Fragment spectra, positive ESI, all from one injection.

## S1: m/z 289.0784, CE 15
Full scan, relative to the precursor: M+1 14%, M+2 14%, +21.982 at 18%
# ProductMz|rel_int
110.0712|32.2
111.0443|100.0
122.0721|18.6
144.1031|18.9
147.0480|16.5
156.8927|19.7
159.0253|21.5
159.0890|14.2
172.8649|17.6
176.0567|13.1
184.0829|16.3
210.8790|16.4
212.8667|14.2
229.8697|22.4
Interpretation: No confident match or formula. It comes off at 229 s.

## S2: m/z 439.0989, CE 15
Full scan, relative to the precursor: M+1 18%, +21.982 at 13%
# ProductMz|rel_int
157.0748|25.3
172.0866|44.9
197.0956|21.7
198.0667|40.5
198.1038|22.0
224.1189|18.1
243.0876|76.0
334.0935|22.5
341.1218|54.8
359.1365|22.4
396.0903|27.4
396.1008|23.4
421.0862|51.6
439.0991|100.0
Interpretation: Ion C17H20N4O8P+, likely [M+H]+ of C17H19N4O8P; structure open. It comes off at 271 s.

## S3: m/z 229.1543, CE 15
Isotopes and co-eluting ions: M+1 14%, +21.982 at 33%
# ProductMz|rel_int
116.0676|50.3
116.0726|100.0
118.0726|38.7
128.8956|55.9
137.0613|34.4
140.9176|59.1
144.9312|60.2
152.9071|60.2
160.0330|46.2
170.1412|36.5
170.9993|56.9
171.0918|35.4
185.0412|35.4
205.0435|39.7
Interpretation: Tentative composition C11H21N2O3+. A better scan would help confirm this. Some main peaks are unassigned, so the spectrum may be mixed. It comes off at 301 s.

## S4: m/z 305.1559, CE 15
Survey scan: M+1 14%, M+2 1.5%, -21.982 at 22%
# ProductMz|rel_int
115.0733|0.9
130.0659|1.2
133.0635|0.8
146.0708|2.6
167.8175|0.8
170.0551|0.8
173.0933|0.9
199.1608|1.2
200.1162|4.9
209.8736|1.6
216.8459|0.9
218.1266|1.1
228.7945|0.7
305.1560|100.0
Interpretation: Unknown. It comes off at 346 s.

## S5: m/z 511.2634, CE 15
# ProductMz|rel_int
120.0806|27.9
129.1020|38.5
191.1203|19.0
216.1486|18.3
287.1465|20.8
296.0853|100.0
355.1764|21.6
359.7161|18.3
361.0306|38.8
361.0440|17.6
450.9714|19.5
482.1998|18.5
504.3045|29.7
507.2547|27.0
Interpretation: Fragments with one fitting formula: 120.0806 C8H10N+. The spectrum may be mixed. It comes off at 339 s.

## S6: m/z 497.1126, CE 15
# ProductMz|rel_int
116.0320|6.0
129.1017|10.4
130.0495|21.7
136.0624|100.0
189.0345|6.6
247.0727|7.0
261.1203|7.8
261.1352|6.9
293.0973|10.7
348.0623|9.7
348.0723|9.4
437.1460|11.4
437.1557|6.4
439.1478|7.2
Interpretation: Candidate ion formulas, none certain: C26H20F3N2O3S+, score 0.54. The first would be C26H19F3N2O3S as [M+H]+. Assuming C26H20F3N2O3S+: peaks explained: 437.1460 C25H20F3N2O2+, 130.0495 C5H8NO3+, 129.1017 C6H13N2O+, 116.0320 C2H5F3NO+. The spectrum may be mixed. It comes off at 319 s.

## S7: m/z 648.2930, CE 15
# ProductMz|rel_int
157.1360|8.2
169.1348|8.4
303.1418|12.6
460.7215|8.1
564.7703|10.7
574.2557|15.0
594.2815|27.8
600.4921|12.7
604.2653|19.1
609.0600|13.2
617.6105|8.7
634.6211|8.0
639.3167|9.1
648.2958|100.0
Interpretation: Fragments with one fitting formula: 169.1348 C9H17N2O+. The spectrum may be mixed. It comes off at 302 s.

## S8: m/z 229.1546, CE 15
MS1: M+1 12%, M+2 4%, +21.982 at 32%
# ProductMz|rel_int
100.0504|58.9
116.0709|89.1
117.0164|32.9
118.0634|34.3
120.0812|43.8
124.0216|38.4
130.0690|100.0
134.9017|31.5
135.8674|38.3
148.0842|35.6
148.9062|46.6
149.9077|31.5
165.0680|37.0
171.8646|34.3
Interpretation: Fragments with one fitting formula: 116.0709 C5H10NO2+. It comes off at 259 s.

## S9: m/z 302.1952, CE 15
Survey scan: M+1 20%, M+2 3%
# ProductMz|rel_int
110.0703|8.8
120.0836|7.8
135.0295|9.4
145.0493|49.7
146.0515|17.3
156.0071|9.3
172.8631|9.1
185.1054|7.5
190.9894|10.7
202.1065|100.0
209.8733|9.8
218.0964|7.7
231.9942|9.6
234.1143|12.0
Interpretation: Tentative composition C15H28NO5+. Confidence 0.52. It comes off at 241 s.
Annotated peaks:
  135.0295: C4H7O5+
  145.0493: C6H9O4+
  202.1065: C9H16NO4+

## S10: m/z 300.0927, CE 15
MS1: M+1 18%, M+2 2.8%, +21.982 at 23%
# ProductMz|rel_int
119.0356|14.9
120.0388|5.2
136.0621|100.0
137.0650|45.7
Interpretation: [M+H]+ of C11H15N5O3S; best candidate, uncertain: 5'-methylthioadenosine, CSCC1OC(n2cnc3c(N)ncnc32)C(O)C1O. The selected precursor is its M+2 isotope peak. Confidence 0.65. It comes off at 318 s.

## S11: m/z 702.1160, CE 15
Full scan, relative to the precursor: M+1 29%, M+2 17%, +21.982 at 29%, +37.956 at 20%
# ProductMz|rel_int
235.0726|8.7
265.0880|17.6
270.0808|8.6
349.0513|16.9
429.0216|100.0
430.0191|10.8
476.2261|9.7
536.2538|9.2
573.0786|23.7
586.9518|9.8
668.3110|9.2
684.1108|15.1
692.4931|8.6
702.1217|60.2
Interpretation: Losses from the precursor: H2O to 684.1108, C5H7NO3 to 573.0786. It comes off at 277 s.

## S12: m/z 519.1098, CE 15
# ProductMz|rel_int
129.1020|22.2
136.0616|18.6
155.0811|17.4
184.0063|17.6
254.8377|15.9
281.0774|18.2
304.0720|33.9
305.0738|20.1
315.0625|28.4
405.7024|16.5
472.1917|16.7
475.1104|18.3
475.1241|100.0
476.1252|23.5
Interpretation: Probably not a sample metabolite as such: iron adduct ion, FeC18H29N3O11+. A better scan would help confirm this. Confidence 0.67. The spectrum may be mixed. It comes off at 296 s.

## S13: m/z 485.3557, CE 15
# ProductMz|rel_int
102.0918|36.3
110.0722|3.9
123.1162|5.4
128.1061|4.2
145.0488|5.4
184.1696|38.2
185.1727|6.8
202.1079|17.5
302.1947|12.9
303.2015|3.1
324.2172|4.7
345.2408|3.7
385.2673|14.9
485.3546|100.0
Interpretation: Fragments with one fitting formula: 123.1162 C9H15+, 102.0918 C5H12NO+. The spectrum may be mixed. It comes off at 297 s.

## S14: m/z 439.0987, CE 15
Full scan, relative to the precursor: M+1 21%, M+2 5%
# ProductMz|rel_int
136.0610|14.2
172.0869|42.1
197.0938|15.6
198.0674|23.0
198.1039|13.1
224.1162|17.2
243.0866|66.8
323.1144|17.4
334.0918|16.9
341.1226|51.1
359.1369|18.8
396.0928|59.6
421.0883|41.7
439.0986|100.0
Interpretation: Losses from the precursor: H3PO4 to 341.1226. It comes off at 356 s.

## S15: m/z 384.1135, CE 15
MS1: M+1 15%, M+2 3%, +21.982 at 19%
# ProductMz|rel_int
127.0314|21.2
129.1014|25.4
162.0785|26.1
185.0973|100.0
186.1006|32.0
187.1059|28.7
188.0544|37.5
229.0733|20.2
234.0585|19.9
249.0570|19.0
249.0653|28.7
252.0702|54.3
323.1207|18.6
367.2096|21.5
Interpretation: Likely S-N6-succinyladenosine, O=C(O)CC(Nc1ncnc2c1ncn2C1OC(CO)C(O)C1O)C(=O)O (C14H17N5O8, [M+H]+). A better scan would help confirm this. Confidence 0.87. It comes off at 263 s.
Structure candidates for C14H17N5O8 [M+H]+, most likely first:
  S-N6-succinyladenosine, O=C(O)CC(Nc1ncnc2c1ncn2C1OC(CO)C(O)C1O)C(=O)O, p=0.87
  something else, p=0.13
Annotated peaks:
  162.0785: C7H8N5+
  188.0544: C5H8N4O4+•
  229.0733: C11H9N4O2+
  234.0585: C6H10N4O6+•
  249.0653: C13H7N5O+•

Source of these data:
MS platform: Waters SYNAPT G2-S
